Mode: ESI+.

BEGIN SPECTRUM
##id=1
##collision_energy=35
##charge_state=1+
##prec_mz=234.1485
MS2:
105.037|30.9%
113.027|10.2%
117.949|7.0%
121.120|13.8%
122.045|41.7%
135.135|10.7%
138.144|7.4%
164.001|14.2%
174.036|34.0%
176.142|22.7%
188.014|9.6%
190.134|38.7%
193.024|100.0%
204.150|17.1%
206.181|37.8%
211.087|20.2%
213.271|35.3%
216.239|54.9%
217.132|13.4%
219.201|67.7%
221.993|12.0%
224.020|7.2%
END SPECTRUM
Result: Ion formula probably C14H20NO2+. Much of the strong signal is not assigned to this ion. tR 4733 s.

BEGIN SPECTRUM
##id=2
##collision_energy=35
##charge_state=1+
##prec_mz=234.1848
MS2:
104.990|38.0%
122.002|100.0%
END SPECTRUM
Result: Ion formula probably C15H24NO+. This scan alone may not settle the call. Much of the strong signal is not assigned to this ion. tR 4793 s.

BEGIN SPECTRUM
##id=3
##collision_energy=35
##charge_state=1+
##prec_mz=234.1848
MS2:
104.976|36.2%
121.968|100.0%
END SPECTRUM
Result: Ion formula probably C15H24NO+. This scan alone may not settle the call. Much of the strong signal is not assigned to this ion. tR 4795 s.

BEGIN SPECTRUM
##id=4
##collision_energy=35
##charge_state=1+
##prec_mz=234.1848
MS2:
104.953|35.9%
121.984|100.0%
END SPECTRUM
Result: Ion formula probably C15H24NO+. This scan alone may not settle the call. Much of the strong signal is not assigned to this ion. tR 4796 s.

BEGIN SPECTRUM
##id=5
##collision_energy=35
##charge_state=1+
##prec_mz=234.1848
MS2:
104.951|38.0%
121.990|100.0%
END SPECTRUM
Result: Ion formula probably C15H24NO+. This scan alone may not settle the call. Much of the strong signal is not assigned to this ion. tR 4798 s.

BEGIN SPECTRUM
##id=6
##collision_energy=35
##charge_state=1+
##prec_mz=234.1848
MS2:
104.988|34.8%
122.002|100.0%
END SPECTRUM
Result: Ion formula probably C15H24NO+. This scan alone may not settle the call. Much of the strong signal is not assigned to this ion. tR 4799 s.

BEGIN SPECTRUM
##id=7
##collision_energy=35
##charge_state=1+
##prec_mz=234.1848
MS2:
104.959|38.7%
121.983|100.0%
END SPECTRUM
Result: Ion formula probably C15H24NO+. This scan alone may not settle the call. Much of the strong signal is not assigned to this ion. tR 4801 s.

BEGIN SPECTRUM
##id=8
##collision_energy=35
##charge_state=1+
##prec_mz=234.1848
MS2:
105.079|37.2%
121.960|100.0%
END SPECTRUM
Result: Ion formula probably C15H24NO+. This scan alone may not settle the call. Much of the strong signal is not assigned to this ion. tR 4802 s.

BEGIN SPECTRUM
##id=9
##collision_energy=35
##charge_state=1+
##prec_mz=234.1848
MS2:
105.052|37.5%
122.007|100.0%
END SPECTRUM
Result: Ion formula probably C15H24NO+. This scan alone may not settle the call. Much of the strong signal is not assigned to this ion. tR 4804 s.

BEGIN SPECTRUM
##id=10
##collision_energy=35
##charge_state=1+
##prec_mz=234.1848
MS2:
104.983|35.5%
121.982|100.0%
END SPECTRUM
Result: Ion formula probably C15H24NO+. This scan alone may not settle the call. Much of the strong signal is not assigned to this ion. tR 4805 s.

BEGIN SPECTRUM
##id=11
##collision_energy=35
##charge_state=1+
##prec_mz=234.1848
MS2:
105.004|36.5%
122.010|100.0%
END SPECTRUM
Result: Ion formula probably C15H24NO+. This scan alone may not settle the call. Much of the strong signal is not assigned to this ion. tR 4807 s.

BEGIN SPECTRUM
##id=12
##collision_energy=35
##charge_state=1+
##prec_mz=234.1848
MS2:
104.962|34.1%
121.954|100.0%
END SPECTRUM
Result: Ion formula probably C15H24NO+. This scan alone may not settle the call. Much of the strong signal is not assigned to this ion. tR 4808 s.

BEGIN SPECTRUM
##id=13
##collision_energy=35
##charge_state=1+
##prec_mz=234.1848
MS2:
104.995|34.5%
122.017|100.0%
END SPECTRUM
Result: Ion formula probably C15H24NO+. This scan alone may not settle the call. Much of the strong signal is not assigned to this ion. tR 4810 s.

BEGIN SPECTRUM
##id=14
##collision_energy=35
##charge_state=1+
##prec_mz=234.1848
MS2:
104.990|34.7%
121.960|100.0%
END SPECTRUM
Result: Ion formula probably C15H24NO+. This scan alone may not settle the call. Much of the strong signal is not assigned to this ion. tR 4811 s.

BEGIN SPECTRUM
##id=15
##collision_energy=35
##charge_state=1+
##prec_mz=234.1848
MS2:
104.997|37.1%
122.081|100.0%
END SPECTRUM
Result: Ion formula probably C15H24NO+. This scan alone may not settle the call. Much of the strong signal is not assigned to this ion. tR 4813 s.

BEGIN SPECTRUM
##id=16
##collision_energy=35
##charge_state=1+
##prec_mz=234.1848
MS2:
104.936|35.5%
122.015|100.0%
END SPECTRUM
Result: The ion is C15H24NO+. This scan alone may not settle the call. tR 4816 s.

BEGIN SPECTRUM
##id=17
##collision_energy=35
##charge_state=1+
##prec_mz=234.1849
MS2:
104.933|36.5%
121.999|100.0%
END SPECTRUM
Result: The ion is C15H24NO+. This scan alone may not settle the call. Much of the strong signal is not assigned to this ion. tR 4819 s.

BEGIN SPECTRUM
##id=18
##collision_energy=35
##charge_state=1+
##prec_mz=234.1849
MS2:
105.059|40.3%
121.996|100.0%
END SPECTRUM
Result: The ion is C15H24NO+. This scan alone may not settle the call. Much of the strong signal is not assigned to this ion. tR 4823 s.

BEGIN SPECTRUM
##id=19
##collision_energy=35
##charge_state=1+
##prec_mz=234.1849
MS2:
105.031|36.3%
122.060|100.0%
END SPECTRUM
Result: Ion C15H24NO+, likely [M+H]+ of C15H23NO; structure open. Class: Benzene and substituted derivatives. Estimated probability 0.73. tR 4824 s.
Fragment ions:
122.060 C7H8NO+

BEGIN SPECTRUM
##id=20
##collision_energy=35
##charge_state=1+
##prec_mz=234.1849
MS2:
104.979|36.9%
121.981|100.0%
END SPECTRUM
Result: The ion is C15H24NO+. This scan alone may not settle the call. Much of the strong signal is not assigned to this ion. tR 4826 s.

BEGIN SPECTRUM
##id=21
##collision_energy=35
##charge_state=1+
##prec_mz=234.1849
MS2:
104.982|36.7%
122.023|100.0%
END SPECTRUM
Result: The ion is C15H24NO+. This scan alone may not settle the call. Much of the strong signal is not assigned to this ion. tR 4828 s.

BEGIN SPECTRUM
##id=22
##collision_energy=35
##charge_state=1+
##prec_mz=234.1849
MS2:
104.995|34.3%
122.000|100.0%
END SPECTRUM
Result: The ion is C15H24NO+. This scan alone may not settle the call. Much of the strong signal is not assigned to this ion. tR 4830 s.

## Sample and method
Listed for the study as a whole: Petroselinum crispum, blank sample
Instrument: LTQ-FT (Thermo Fisher Scientific)
Sample metadata: tissue: shoot; organism: Petroselinum crispum; treatment: cultivation shelf grown; cultivar: Paramount
Dataset: LC-MS analysis of parsley
Accession: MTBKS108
